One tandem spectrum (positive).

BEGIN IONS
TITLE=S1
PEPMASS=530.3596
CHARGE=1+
89.0602 272 C4H9O2+
100.0761 256
103.0757 999 C5H11O2+
123.0919 197
147.1035 272 C7H15O3+
149.0709 465
155.0702 238
158.1175 395 C8H16NO2+
206.0867 160
325.1128 258
END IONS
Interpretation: Ion formula probably C24H52NO11+. A better scan would help confirm this. tR 264 s.

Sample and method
Source: Homo sapiens
Instrument: Q Exactive
Run details: blank or medium control
Study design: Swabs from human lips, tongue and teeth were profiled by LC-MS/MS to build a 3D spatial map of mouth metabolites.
Material: mouth swab
Method: C18 RP-UHPLC, Q Exactive, positive mode
Title: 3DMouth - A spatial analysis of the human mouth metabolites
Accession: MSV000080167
